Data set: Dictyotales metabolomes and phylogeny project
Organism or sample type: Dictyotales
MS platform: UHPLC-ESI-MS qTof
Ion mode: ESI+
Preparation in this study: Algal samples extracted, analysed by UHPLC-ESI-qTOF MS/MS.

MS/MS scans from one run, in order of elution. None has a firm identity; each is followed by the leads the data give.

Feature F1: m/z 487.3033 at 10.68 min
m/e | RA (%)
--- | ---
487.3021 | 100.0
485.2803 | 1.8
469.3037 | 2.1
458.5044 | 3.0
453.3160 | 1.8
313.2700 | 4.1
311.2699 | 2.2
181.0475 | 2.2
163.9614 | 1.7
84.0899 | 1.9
Ion formula probably C27H44NaO6+. This ion alone may not settle the call.

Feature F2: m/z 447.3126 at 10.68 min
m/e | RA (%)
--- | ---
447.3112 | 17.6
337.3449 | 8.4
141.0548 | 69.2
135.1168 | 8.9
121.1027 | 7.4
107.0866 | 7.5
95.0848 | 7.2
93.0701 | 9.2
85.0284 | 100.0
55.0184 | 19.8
Ion formula probably C27H43O5+. This scan alone may not settle the call.
Peaks: m/z 55.0184 C3H3O+; m/z 85.0284 C4H5O2+; m/z 93.0701 C7H9+; m/z 95.0848 C7H11+; m/z 135.1168 C10H15+; m/z 141.0548 C7H9O3+; m/z 447.3112 C27H43O5+ precursor

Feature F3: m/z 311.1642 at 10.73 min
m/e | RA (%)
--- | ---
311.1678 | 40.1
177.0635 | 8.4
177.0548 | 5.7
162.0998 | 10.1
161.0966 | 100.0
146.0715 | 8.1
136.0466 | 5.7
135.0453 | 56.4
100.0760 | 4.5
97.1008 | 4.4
Tentatively Avobenzone, COc1ccc(C(=O)CC(=O)c2ccc(C(C)(C)C)cc2)cc1 (C20H22O3, [M+H]+). Likely class: Linear 1,3-diarylpropanoids. This scan alone may not settle the call.
Peaks: m/z 97.1008 C7H13+; m/z 161.0966 C11H13O+; m/z 177.0548 C10H9O3+; m/z 311.1678 C20H23O3+ precursor
Structure candidates for C20H22O3 [M+H]+, most likely first: Avobenzone, COc1ccc(C(=O)CC(=O)c2ccc(C(C)(C)C)cc2)cc1 (0.54); 1-(4-tert-butylphenyl)-3-(3-methoxyphenyl)propane-1,3-dione, COc1cccc(C(=O)CC(=O)c2ccc(C(C)(C)C)cc2)c1 (0.12); 1-(3-tert-butylphenyl)-3-(4-methoxyphenyl)propane-1,3-dione, COc1ccc(C(=O)CC(=O)c2cccc(C(C)(C)C)c2)cc1 (0.04); none of these (0.30)

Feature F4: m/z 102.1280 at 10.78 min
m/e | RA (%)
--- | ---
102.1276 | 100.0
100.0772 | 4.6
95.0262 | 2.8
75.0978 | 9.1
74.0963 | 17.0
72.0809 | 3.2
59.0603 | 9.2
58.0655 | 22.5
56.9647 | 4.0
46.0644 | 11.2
Tentatively Triethylamine, CCN(CC)CC (C6H15N, [M+H]+). This scan alone may not settle the call.
Peaks: m/z 46.0644 C2H8N+ (C4H8 lost); m/z 58.0655 C3H8N+ (C3H8 lost); m/z 72.0809 C4H10N+ (C2H6 lost); m/z 74.0963 C4H12N+ (C2H4 lost); m/z 102.1276 C6H16N+ precursor
Structure candidates for C6H15N [M+H]+, most likely first: Triethylamine, CCN(CC)CC (0.63); none of these (0.37)

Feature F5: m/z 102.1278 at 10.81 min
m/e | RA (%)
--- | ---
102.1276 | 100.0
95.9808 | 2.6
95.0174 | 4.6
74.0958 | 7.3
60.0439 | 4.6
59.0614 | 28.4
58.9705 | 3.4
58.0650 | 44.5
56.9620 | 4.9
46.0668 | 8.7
Tentatively Triethylamine, CCN(CC)CC (C6H15N, [M+H]+). Likely class: Organonitrogen compounds. This scan alone may not settle the call.
Peaks: m/z 58.0650 C3H8N+ (C3H8 lost); m/z 74.0958 C4H12N+ (C2H4 lost); m/z 102.1276 C6H16N+ precursor
Structure candidates for C6H15N [M+H]+, most likely first: Triethylamine, CCN(CC)CC (0.63); none of these (0.37)

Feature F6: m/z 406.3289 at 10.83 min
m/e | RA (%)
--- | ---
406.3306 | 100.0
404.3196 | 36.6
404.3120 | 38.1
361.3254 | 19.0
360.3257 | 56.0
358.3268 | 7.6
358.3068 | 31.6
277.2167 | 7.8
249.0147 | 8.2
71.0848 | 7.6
Ion formula C25H44NO3+; adduct and structure open. This scan alone may not settle the call.

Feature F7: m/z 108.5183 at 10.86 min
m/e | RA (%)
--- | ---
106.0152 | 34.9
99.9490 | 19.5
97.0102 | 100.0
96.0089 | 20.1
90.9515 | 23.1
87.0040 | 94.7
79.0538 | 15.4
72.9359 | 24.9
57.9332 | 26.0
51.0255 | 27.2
Unknown.

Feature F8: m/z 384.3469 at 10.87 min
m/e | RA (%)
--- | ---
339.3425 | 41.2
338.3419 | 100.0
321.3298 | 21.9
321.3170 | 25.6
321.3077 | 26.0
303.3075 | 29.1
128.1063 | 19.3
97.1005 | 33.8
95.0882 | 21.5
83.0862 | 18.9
Ion formula C23H46NO3+; adduct and structure open.
